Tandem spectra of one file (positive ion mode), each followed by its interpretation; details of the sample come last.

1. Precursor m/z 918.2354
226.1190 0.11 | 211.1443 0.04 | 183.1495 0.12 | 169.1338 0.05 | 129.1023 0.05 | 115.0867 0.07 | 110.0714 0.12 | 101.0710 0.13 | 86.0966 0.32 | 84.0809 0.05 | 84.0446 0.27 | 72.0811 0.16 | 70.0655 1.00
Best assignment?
Low-mass fragments fit 169.1338 C9H17N2O+, 129.1023 C6H13N2O+, 115.0867 C5H11N2O+, 110.0714 C5H8N3+, 101.0710 C4H9N2O+, 86.0966 C5H12N+, 84.0809 C5H10N+, 84.0446 C4H6NO+, 72.0811 C4H10N+, 70.0655 C4H8N+. Possible markers: 86.0966 (leucine or isoleucine immonium), 84.0446 (glutamate or glutamine fragment), 70.0655 (proline immonium). No formula scored well. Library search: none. Retention time: 4.2 min.

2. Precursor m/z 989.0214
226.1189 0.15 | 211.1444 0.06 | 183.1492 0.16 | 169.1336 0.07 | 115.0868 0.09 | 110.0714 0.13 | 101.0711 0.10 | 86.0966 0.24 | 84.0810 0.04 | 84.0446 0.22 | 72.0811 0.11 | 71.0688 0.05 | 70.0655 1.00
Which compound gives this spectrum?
Low-mass fragments fit 169.1336 C9H17N2O+, 115.0868 C5H11N2O+, 110.0714 C5H8N3+, 101.0711 C4H9N2O+, 86.0966 C5H12N+, 84.0446 C4H6NO+, 72.0811 C4H10N+, 70.0655 C4H8N+. Possible markers: 86.0966 (leucine or isoleucine immonium), 84.0446 (glutamate or glutamine fragment), 70.0655 (proline immonium). No formula scored well. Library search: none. Retention time: 4.3 min.

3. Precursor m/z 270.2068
255.1594 0.12 | 226.1519 0.12 | 225.1488 1.00 = C13H21O3+ (C2H7N lost) | 195.1382 0.16 = C12H19O2+ (C3H9NO lost)
What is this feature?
Best ion formula, uncertain: C15H28NO3+. Retention time: 4.1 min.

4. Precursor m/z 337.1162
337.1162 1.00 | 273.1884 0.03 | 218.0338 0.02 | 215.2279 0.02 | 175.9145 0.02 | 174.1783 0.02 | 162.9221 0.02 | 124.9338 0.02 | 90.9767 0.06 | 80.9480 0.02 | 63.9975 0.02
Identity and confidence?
Composition C17H18N2NaO4+; not identified further. Another ion of the same compound would help confirm this. Retention time: 4.2 min.

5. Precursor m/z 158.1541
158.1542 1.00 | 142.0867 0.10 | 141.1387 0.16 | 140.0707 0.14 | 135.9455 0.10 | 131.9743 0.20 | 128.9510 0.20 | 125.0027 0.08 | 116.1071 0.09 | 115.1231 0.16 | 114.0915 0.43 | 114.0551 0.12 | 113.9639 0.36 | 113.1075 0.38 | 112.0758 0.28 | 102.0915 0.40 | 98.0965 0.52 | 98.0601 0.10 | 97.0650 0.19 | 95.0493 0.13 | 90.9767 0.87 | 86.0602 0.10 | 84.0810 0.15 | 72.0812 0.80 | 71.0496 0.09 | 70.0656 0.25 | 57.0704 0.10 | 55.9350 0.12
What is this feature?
Likely formula C9H19NO ([M+H]+, ion C9H20NO+). Retention time: 4.2 min.

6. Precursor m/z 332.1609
315.1342 0.04 = C17H19N2O4+ (NH3 lost) | 165.0741 0.10 | 164.0707 1.00 = C9H10NO2+ (C8H12N2O2 lost) | 132.0445 0.15 = C8H6NO+
Which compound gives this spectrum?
[M+NH4]+ of C17H18N2O4, probably COC(=O)Nc1ccc(Cc2ccc(NC(=O)OC)cc2)cc1. Likely class: Benzene and substituted derivatives. Retention time: 4.1 min.
Possible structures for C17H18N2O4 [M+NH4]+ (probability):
  COC(=O)Nc1ccc(Cc2ccc(NC(=O)OC)cc2)cc1, p=0.80
  not listed, p=0.20

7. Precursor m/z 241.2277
241.2275 1.00 = C14H29N2O+ precursor | 197.0710 0.14 | 194.0849 0.05 | 189.1637 0.07 | 167.1550 0.06 = C10H19N2+ (C4H10O lost) | 133.1012 0.07 | 121.1014 0.06 = C9H13+ (C5H16N2O lost) | 119.0857 0.07 = C9H11+ (C5H18N2O lost) | 113.0597 0.06 | 111.1168 0.08 = C8H15+ (C6H14N2O lost) | 109.1013 0.13 = C8H13+ (C6H16N2O lost) | 107.0856 0.12 = C8H11+ (C6H18N2O lost) | 100.1121 0.12 = C6H14N+ (C8H15NO lost) | 97.1012 0.19 = C7H13+ (C7H16N2O lost) | 95.0857 0.15 = C7H11+ (C7H18N2O lost) | 93.0699 0.06 = C7H9+ (C7H20N2O lost) | 83.0857 0.21 = C6H11+ (C8H18N2O lost) | 81.0700 0.08 = C6H9+ (C8H20N2O lost) | 73.0400 0.90 = C2H5N2O+ (C12H24 lost) | 69.0703 0.20 = C5H9+ (C9H20N2O lost) | 64.9736 0.05 | 61.0401 0.23 | 58.0656 0.05 = C3H8N+ (C11H21NO lost) | 57.0704 0.09 = C4H9+ (C10H20N2O lost) | 55.0548 0.09 = C4H7+ (C10H22N2O lost) | 54.9602 0.05
What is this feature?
Likely formula C14H28N2O ([M+H]+, ion C14H29N2O+). Retention time: 4.0 min.

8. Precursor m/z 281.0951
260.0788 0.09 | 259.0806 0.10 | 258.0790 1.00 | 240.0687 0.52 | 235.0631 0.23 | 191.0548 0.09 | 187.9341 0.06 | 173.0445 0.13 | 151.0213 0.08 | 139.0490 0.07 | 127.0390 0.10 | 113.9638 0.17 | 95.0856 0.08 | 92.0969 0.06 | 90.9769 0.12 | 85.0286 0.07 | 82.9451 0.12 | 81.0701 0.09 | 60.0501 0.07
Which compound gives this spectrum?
Likely iron adduct ion: FeC12H21N2O2+. Retention time: 4.2 min.

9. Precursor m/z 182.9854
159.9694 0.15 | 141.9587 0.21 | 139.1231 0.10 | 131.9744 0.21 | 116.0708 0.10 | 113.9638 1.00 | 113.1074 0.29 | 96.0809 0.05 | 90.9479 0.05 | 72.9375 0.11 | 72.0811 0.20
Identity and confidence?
Likely inorganic or metal-containing ion. Retention time: 4.2 min.

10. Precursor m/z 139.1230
139.1231 1.00 = C8H15N2+ precursor | 124.1123 0.03 | 122.0601 0.15 | 121.0761 0.05 | 116.9719 0.06 | 113.9638 0.06 | 112.0996 0.03 | 112.0757 0.03 | 111.9684 0.11 | 111.0918 0.05 = C6H11N2+ (C2H4 lost) | 98.0965 0.10 = C6H12N+ (C2H3N lost) | 97.0761 0.08 = C5H9N2+ (C3H6 lost) | 97.0648 0.06 | 96.0807 0.03 = C6H10N+ (C2H5N lost) | 95.0856 0.02 = C7H11+ (CH4N2 lost) | 95.0492 0.03 | 94.0653 0.16 = C6H8N+ (C2H7N lost) | 83.0494 0.03 | 81.0700 0.02 = C6H9+ (C2H6N2 lost) | 81.0338 0.04 | 79.0545 0.02 = C6H7+ (C2H8N2 lost) | 74.0967 0.29 = C4H12N+ (C4H3N lost) | 73.0400 0.02 | 72.9374 0.03 | 72.0812 0.03 = C4H10N+ (C4H5N lost) | 70.9422 0.04 | 70.0655 0.10 = C4H8N+ (C4H7N lost) | 55.0548 0.02 = C4H7+ (C4H8N2 lost)
What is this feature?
Best ion formula, uncertain: C8H15N2+. Retention time: 4.2 min.

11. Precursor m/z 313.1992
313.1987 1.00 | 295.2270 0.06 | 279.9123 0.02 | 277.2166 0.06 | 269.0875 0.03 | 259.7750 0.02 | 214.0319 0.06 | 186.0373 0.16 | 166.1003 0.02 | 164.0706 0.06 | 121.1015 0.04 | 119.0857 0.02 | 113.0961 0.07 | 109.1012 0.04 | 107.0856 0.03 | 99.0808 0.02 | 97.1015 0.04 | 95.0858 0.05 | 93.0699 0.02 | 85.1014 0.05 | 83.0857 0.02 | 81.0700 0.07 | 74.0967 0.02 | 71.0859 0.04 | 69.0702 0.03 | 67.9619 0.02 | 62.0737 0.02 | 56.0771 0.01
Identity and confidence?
Low-mass fragments fit 121.1015 C9H13+, 119.0857 C9H11+, 113.0961 C7H13O+, 109.1012 C8H13+, 107.0856 C8H11+, 99.0808 C6H11O+, 97.1015 C7H13+, 95.0858 C7H11+, 93.0699 C7H9+, 85.1014 C6H13+, 83.0857 C6H11+, 81.0700 C6H9+, 74.0967 C4H12N+, 71.0859 C5H11+, 69.0702 C5H9+. No formula scored well. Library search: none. Retention time: 4.3 min.

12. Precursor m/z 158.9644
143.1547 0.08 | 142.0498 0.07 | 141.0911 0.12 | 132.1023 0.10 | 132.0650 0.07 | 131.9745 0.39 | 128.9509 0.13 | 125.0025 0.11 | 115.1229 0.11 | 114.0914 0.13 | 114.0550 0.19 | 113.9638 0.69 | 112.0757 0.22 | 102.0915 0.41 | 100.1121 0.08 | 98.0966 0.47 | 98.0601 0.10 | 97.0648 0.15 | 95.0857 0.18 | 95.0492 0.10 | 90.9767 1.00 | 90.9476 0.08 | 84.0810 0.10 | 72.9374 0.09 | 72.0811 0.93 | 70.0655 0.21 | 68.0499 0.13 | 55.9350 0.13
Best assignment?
Likely inorganic or metal-containing ion. A better scan would help confirm this. Retention time: 4.2 min.

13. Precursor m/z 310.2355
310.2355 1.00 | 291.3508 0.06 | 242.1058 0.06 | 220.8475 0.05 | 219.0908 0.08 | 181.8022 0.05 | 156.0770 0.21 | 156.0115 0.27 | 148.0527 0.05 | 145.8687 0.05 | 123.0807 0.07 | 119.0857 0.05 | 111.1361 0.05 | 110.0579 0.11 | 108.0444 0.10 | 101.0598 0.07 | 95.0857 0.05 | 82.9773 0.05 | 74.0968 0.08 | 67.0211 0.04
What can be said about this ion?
Best ion formula, uncertain: C16H33NNaO3+. A better scan would help confirm this. Retention time: 4.2 min.

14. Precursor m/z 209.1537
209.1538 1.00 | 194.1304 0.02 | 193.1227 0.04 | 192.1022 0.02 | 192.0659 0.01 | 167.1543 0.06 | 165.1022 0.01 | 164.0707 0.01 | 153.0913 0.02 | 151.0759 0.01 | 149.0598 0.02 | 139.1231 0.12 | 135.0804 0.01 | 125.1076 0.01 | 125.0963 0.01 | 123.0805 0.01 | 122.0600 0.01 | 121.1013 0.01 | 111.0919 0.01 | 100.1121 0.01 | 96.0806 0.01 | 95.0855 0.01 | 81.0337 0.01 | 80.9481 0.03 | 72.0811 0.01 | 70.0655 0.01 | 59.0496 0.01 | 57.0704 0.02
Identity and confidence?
Best ion formula, uncertain: C13H21O2+. Retention time: 4.3 min.

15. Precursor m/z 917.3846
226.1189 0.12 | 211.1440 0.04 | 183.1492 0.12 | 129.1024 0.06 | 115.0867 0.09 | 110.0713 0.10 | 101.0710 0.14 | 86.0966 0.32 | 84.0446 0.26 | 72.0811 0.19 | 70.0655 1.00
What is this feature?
Low-mass fragments fit 129.1024 C6H13N2O+, 115.0867 C5H11N2O+, 110.0713 C5H8N3+, 101.0710 C4H9N2O+, 86.0966 C5H12N+, 84.0446 C4H6NO+, 72.0811 C4H10N+, 70.0655 C4H8N+. Possible markers: 86.0966 (leucine or isoleucine immonium), 84.0446 (glutamate or glutamine fragment), 70.0655 (proline immonium). No formula scored well. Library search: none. Retention time: 4.2 min.

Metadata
Organism: Homo sapiens
Acquired on: Q Exactive
Study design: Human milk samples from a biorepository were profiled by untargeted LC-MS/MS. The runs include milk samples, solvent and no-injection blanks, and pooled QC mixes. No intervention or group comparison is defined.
This injection: material: human milk
Accession: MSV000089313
